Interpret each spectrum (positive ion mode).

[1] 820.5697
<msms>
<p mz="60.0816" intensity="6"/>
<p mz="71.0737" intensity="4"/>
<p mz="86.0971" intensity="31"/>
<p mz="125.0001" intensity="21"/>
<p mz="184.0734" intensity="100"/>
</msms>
Ion formula probably C43H83NO11P+. Likely class: Glycerophospholipids. (p = 0.63). Energy setting: 27.5.

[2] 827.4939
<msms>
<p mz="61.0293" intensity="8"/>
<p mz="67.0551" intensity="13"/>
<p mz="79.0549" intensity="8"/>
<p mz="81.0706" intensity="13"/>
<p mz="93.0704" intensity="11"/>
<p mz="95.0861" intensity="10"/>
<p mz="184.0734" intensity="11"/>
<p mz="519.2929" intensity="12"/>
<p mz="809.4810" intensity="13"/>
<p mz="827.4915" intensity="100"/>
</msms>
Small ions: 95.0861 C7H11+, 93.0704 C7H9+, 81.0706 C6H9+, 79.0549 C6H7+. No formula scored well. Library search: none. Energy setting: 27.5.

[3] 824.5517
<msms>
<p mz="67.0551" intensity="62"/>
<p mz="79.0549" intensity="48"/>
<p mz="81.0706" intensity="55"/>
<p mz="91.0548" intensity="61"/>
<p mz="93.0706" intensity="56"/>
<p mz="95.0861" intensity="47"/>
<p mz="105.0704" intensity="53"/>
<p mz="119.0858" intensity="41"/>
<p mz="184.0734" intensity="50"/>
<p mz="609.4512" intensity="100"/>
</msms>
Small ions: 119.0858 C9H11+, 105.0704 C8H9+, 95.0861 C7H11+, 93.0706 C7H9+, 91.0548 C7H7+, 81.0706 C6H9+, 79.0549 C6H7+. Often a marker: 91.0548 (benzyl or tropylium); isomers are possible. No formula scored well. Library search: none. Energy setting: 27.5.

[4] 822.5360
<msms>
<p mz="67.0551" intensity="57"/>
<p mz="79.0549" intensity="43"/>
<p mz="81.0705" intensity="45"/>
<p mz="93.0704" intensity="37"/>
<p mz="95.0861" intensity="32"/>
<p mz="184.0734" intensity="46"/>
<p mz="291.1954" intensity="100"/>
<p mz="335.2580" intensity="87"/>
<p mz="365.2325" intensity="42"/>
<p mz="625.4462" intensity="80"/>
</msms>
Small ions: 95.0861 C7H11+, 93.0704 C7H9+, 81.0705 C6H9+, 79.0549 C6H7+. No formula scored well. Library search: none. Energy setting: 27.5.

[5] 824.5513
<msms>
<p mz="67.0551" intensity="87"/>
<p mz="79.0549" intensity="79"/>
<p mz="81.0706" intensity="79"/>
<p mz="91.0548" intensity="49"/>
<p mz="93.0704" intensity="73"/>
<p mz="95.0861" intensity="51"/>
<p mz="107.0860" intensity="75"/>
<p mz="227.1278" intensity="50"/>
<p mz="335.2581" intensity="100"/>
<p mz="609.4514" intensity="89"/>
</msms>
Small ions: 107.0860 C8H11+, 95.0861 C7H11+, 93.0704 C7H9+, 91.0548 C7H7+, 81.0706 C6H9+, 79.0549 C6H7+. Often a marker: 91.0548 (benzyl or tropylium); isomers are possible. No formula scored well. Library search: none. Energy setting: 27.5.

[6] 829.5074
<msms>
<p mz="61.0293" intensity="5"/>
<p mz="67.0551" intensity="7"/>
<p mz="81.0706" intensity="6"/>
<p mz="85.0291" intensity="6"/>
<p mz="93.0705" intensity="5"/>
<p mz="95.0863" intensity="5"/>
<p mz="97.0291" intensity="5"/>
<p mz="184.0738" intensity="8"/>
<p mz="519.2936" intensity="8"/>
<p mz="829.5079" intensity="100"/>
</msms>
Small ions: 97.0291 C5H5O2+, 95.0863 C7H11+, 93.0705 C7H9+, 85.0291 C4H5O2+, 81.0706 C6H9+. No formula scored well. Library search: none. Energy setting: 27.5.

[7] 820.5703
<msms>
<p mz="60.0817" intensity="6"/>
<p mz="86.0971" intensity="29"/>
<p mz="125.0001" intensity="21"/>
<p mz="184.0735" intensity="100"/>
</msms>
Ion formula probably C43H83NO11P+. Likely class: Glycerophospholipids. (p = 0.63). Energy setting: 27.5.

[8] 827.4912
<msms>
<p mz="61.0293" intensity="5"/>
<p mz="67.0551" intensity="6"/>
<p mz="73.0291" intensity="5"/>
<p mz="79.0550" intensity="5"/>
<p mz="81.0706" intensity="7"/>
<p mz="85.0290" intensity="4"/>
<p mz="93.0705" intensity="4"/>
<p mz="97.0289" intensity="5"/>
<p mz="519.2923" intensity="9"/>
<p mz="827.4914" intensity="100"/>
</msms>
Small ions: 97.0289 C5H5O2+, 93.0705 C7H9+, 85.0290 C4H5O2+, 81.0706 C6H9+, 79.0550 C6H7+, 73.0291 C3H5O2+. No formula scored well. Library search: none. Energy setting: 27.5.

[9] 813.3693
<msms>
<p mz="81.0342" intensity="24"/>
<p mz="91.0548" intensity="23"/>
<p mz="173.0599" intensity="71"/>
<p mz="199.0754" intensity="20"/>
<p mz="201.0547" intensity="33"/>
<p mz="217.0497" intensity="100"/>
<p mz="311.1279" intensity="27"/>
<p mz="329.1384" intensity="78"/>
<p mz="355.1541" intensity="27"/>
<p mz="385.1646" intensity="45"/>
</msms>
Small ions: 91.0548 C7H7+, 81.0342 C5H5O+. Often a marker: 91.0548 (benzyl or tropylium); isomers are possible. No formula scored well. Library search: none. Energy setting: 27.5.

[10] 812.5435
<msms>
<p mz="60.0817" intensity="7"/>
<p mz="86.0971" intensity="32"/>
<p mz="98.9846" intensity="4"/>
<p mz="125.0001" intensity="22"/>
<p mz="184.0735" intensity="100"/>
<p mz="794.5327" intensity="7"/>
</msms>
Ion C44H79NO10P+, likely [M+H]+ of C44H78NO10P; structure open. Likely class: Glycerophospholipids. (p = 0.72). Energy setting: 27.5.

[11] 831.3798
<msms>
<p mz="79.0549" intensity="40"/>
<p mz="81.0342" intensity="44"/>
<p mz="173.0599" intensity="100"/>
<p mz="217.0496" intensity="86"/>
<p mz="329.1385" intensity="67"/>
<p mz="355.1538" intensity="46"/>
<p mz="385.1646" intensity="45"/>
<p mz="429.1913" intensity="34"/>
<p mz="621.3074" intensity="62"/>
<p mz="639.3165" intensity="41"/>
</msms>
Small ions: 81.0342 C5H5O+, 79.0549 C6H7+. No formula scored well. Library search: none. Energy setting: 27.5.

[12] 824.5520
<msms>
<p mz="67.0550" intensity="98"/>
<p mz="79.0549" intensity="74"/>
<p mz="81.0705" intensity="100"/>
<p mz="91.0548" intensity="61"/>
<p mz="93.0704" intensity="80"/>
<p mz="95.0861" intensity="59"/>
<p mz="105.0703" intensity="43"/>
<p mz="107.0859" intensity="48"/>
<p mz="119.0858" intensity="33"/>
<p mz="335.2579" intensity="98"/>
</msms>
Small ions: 119.0858 C9H11+, 107.0859 C8H11+, 105.0703 C8H9+, 95.0861 C7H11+, 93.0704 C7H9+, 91.0548 C7H7+, 81.0705 C6H9+, 79.0549 C6H7+. Often a marker: 91.0548 (benzyl or tropylium); isomers are possible. No formula scored well. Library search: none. Energy setting: 27.5.

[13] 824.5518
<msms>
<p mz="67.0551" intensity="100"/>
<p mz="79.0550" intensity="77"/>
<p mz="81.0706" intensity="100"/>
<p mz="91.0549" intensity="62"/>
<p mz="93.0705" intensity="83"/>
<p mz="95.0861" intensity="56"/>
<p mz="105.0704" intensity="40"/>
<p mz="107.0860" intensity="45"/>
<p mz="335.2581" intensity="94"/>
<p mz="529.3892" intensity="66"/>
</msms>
Small ions: 107.0860 C8H11+, 105.0704 C8H9+, 95.0861 C7H11+, 93.0705 C7H9+, 91.0549 C7H7+, 81.0706 C6H9+, 79.0550 C6H7+. Often a marker: 91.0549 (benzyl or tropylium); isomers are possible. No formula scored well. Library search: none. Energy setting: 27.5.

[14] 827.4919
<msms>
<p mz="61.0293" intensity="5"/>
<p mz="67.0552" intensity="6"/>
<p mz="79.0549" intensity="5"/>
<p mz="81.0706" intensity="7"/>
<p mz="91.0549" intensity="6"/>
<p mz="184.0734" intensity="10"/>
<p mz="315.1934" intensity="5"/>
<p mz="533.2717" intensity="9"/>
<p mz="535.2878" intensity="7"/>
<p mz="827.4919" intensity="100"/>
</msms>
Small ions: 91.0549 C7H7+, 81.0706 C6H9+, 79.0549 C6H7+. Often a marker: 91.0549 (benzyl or tropylium); isomers are possible. No formula scored well. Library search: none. Energy setting: 27.5.

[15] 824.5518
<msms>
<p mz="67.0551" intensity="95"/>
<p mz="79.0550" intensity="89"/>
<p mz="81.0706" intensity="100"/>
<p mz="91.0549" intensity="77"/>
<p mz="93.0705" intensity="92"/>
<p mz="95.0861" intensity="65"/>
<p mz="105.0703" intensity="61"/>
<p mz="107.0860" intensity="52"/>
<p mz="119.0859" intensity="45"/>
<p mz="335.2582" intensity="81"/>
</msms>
Small ions: 119.0859 C9H11+, 107.0860 C8H11+, 105.0703 C8H9+, 95.0861 C7H11+, 93.0705 C7H9+, 91.0549 C7H7+, 81.0706 C6H9+, 79.0550 C6H7+. Often a marker: 91.0549 (benzyl or tropylium); isomers are possible. No formula scored well. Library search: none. Energy setting: 27.5.

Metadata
Source given for the study: Nyssa sinensis
Acquired on: Q Exactive
Title: Reference metabolome of Nyssa sinensis, several tissues, redundant spectra removed
